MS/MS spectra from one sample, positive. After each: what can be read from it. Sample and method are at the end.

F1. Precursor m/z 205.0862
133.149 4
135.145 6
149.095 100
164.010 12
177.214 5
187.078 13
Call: Tentative composition C12H13O3+. This scan alone may not settle the call. Estimated probability 0.89. Observed at 1451 s.
Candidates for C12H12O3 [M+H]+, with the chance of each: 4-ethyl-7-methoxycoumarin, CCc1cc(=O)oc2cc(OC)ccc12 0.15; none of these 0.85
Peak formulas, by exact mass: m/z 149.095 C10H13O+ loss of C2O2

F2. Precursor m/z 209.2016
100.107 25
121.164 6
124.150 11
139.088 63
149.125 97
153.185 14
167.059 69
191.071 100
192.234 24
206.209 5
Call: Ion formula C13H25N2+; adduct and structure open. This scan alone may not settle the call. Much of the strong signal is not assigned to this ion. Observed at 1452 s.

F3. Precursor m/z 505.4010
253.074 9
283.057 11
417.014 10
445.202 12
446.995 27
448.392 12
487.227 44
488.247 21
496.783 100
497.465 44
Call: Tentative composition C30H53N2O4+. This scan alone may not settle the call. Much of the strong signal is not assigned to this ion. Observed at 1463 s.

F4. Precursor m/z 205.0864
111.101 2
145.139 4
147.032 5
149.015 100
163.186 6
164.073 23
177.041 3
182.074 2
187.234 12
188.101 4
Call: Ion formula C12H13O3+; adduct and structure open. This scan alone may not settle the call. Much of the strong signal is not assigned to this ion. Observed at 1466 s.

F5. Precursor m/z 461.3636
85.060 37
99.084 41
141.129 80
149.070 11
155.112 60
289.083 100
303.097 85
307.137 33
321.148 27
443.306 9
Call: Ion formula C29H49O4+; adduct and structure open. This scan alone may not settle the call. Much of the strong signal is not assigned to this ion. Observed at 1468 s.

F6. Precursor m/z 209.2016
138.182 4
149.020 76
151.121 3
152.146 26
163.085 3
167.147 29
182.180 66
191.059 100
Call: Ion formula C13H25N2+; adduct and structure open. This scan alone may not settle the call. Much of the strong signal is not assigned to this ion. Observed at 1477 s.

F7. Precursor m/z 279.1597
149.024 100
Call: C16H23O4+; most likely C16H22O4 as [M+H]+. No structure assigned. Estimated probability 0.78. Observed at 1480 s.
Candidates for C16H22O4 [M+H]+, with the chance of each: Dibutyl phthalate, CCCCOC(=O)c1ccccc1C(=O)OCCCC 0.30; Diisobutyl phthalate, CC(C)COC(=O)c1ccccc1C(=O)OCC(C)C 0.06; Octyl hydrogen phthalate, CCCCCCCCOC(=O)c1ccccc1C(=O)O 0.05; none of these 0.59
Peak formulas, by exact mass: m/z 149.024 C8H5O3+

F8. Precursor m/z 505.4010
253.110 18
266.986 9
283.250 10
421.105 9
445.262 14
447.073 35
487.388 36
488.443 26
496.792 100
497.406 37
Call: Tentative composition C30H53N2O4+. Observed at 1487 s.

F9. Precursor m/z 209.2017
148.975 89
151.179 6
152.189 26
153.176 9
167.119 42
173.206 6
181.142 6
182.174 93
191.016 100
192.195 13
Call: Tentative composition C13H25N2+. This scan alone may not settle the call. Much of the strong signal is not assigned to this ion. Observed at 1490 s.

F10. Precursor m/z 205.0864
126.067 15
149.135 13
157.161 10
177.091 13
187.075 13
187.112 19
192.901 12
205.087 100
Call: Tentative composition C12H13O3+. Observed at 1490 s.

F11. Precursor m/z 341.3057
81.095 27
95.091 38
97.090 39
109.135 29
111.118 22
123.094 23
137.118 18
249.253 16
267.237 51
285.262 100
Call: Tentative composition C21H41O3+. This scan alone may not settle the call. Observed at 1494 s.

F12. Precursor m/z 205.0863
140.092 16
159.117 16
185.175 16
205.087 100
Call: Ion formula C12H13O3+; adduct and structure open. This scan alone may not settle the call. Observed at 1499 s.

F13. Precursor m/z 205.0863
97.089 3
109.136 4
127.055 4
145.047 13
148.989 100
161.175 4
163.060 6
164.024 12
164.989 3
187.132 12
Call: Ion formula C12H13O3+; adduct and structure open. This scan alone may not settle the call. Much of the strong signal is not assigned to this ion. Observed at 1500 s.

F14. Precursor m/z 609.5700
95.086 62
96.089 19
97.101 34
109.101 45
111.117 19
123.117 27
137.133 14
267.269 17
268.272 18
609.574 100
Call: By mass alone: 137.133 C10H17+, 123.117 C9H15+, 111.117 C8H15+, 109.101 C8H13+, 97.101 C7H13+, 95.086 C7H11+. Observed at 1502 s.

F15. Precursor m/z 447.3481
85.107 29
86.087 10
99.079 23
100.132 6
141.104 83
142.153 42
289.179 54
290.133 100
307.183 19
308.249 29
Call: Tentative composition C28H47O4+. Much of the strong signal is not assigned to this ion. Observed at 1508 s.

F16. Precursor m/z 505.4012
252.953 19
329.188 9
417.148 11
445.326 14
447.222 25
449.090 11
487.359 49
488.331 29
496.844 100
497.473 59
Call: Tentative composition C30H53N2O4+. This scan alone may not settle the call. Much of the strong signal is not assigned to this ion. Observed at 1509 s.

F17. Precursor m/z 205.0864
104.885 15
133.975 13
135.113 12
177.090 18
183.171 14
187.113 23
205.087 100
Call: Tentative composition C12H13O3+. This scan alone may not settle the call. Observed at 1510 s.

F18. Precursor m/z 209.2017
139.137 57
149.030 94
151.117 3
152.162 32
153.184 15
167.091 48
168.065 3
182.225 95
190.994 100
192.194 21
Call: Ion formula C13H25N2+; adduct and structure open. This scan alone may not settle the call. Much of the strong signal is not assigned to this ion. Observed at 1511 s.

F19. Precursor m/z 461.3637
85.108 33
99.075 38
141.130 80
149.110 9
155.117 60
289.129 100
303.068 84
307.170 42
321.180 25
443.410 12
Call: Ion formula C29H49O4+; adduct and structure open. This scan alone may not settle the call. Much of the strong signal is not assigned to this ion. Observed at 1514 s.

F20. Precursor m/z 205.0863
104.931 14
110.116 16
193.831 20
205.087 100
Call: Tentative composition C12H13O3+. Observed at 1522 s.

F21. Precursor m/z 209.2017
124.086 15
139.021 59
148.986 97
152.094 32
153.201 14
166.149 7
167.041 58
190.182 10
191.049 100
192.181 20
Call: Ion formula C13H25N2+; adduct and structure open. This scan alone may not settle the call. Much of the strong signal is not assigned to this ion. Observed at 1523 s.

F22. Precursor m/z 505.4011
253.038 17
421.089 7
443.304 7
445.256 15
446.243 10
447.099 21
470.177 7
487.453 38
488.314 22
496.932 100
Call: Tentative composition C30H53N2O4+. This scan alone may not settle the call. Much of the strong signal is not assigned to this ion. Observed at 1530 s.

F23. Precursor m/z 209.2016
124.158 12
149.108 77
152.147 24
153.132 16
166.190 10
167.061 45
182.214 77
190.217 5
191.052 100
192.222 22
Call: Ion formula C13H25N2+; adduct and structure open. This scan alone may not settle the call. Much of the strong signal is not assigned to this ion. Observed at 1532 s.

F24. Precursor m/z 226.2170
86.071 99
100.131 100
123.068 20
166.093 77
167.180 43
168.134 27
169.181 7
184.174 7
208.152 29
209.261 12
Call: Tentative composition C14H28NO+. This scan alone may not settle the call. Much of the strong signal is not assigned to this ion. Observed at 1534 s.

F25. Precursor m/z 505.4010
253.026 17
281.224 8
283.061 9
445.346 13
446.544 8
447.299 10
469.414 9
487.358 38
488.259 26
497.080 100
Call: Tentative composition C30H53N2O4+. This scan alone may not settle the call. Observed at 1542 s.

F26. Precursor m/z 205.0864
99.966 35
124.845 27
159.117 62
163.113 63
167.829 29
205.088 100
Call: Tentative composition C12H13O3+. This scan alone may not settle the call. Observed at 1545 s.

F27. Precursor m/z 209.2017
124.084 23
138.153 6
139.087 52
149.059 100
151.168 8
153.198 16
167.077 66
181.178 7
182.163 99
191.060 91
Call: Ion formula C13H25N2+; adduct and structure open. This scan alone may not settle the call. Much of the strong signal is not assigned to this ion. Observed at 1546 s.

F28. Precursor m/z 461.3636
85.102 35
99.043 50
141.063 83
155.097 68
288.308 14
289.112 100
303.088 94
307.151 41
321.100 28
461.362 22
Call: Ion formula C29H49O4+; adduct and structure open. This scan alone may not settle the call. Much of the strong signal is not assigned to this ion. Observed at 1550 s.

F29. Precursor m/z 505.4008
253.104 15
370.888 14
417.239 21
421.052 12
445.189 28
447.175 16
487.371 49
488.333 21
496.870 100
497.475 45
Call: Tentative composition C30H53N2O4+. This scan alone may not settle the call. Much of the strong signal is not assigned to this ion. Observed at 1551 s.

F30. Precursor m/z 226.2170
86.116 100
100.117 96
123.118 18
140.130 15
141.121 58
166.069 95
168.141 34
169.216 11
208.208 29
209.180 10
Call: Tentative composition C14H28NO+. This scan alone may not settle the call. Much of the strong signal is not assigned to this ion. Observed at 1553 s.

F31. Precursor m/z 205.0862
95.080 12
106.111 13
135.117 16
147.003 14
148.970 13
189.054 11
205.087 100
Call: Ion formula C12H13O3+; adduct and structure open. This scan alone may not settle the call. Observed at 1555 s.

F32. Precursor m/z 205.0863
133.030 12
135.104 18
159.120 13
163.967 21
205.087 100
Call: Tentative composition C12H13O3+. This scan alone may not settle the call. Observed at 1565 s.

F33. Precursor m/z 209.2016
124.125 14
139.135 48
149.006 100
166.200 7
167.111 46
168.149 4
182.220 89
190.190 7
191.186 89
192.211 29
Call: Ion formula C13H25N2+; adduct and structure open. This scan alone may not settle the call. Much of the strong signal is not assigned to this ion. Observed at 1567 s.

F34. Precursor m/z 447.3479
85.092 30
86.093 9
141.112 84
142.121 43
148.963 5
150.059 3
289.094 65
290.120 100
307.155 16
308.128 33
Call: Tentative composition C28H47O4+. This scan alone may not settle the call. Much of the strong signal is not assigned to this ion. Observed at 1570 s.

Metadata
Organism: Homo sapiens
Acquired on: LTQ Velos ETD
Method: LC-MS/MS lipidomics, positive mode
Material: cerebrospinal fluid
Clinical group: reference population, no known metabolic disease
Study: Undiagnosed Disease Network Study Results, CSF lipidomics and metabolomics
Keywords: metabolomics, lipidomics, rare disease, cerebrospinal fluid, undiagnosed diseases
